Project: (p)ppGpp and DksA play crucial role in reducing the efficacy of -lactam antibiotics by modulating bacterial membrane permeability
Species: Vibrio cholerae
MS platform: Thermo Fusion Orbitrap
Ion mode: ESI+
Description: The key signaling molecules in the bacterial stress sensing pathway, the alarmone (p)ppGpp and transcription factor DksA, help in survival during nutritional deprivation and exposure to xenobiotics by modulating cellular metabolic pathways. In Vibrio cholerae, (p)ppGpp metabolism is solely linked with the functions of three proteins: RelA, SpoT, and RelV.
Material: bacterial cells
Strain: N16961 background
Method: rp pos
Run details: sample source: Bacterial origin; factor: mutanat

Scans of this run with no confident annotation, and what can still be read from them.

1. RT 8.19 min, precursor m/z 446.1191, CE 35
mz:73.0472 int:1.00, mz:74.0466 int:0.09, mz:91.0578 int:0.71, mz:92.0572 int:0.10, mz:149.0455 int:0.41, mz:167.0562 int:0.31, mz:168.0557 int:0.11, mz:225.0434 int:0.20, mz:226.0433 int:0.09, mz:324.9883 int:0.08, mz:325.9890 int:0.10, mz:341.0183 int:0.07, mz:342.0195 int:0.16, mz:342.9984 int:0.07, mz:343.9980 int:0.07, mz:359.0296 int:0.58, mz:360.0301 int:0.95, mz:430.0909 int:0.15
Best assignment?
Reads as siloxane background ion. Estimated probability 0.95.

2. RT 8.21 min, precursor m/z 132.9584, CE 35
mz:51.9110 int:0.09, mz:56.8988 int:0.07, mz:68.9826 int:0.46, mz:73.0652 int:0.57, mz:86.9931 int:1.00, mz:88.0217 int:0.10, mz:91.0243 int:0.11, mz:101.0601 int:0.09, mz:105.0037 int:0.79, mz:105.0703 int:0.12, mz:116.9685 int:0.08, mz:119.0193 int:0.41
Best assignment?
No formula scored well. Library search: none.

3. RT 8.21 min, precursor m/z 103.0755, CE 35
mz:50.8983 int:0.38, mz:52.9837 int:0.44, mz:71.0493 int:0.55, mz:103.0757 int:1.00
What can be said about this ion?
C5H11O2+; most likely C5H10O2 as [M+H]+. No structure assigned.

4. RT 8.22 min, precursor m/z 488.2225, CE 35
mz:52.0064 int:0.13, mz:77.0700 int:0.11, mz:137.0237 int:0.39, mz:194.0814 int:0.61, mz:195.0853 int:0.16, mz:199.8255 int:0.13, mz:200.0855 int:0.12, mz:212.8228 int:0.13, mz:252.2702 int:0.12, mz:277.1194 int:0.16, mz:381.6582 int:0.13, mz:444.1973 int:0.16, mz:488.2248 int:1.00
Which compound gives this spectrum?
C24H31N4O7+; most likely C24H30N4O7 as [M+H]+. No structure assigned. Class: Benzene and substituted derivatives. What was isolated is the M+1 isotope of that ion. Estimated probability 0.90.

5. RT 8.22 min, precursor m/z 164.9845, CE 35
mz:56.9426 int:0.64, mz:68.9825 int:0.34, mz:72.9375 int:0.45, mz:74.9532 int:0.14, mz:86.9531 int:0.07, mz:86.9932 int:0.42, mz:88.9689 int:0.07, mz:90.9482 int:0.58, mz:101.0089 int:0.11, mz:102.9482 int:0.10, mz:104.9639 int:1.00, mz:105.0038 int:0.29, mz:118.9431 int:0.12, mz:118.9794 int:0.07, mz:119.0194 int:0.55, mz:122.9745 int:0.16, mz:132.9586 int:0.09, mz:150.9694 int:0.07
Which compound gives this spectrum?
Reads as inorganic or metal-containing ion. Estimated probability 0.80.

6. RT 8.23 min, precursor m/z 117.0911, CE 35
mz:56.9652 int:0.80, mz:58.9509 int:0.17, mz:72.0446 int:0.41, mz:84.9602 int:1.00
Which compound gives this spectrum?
C6H13O2+; most likely C6H12O2 as [M+H]+. No structure assigned. Much of the strong signal is not assigned to this ion. The spectrum may be mixed.

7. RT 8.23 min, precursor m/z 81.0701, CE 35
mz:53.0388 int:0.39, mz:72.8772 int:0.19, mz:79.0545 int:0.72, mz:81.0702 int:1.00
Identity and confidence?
Best ion formula, uncertain: C6H9+. Possibly formed in the source.

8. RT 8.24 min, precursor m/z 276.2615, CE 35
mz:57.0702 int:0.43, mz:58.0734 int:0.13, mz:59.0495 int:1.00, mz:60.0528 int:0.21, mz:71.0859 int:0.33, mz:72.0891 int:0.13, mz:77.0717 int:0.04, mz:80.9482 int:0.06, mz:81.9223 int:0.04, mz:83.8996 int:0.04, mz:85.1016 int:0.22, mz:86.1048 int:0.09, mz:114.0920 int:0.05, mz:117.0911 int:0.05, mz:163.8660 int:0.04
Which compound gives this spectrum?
C16H35O3+; most likely C16H34O3 as [M+H]+. No structure assigned. What was isolated is the M+1 isotope of that ion. Estimated probability 0.92.
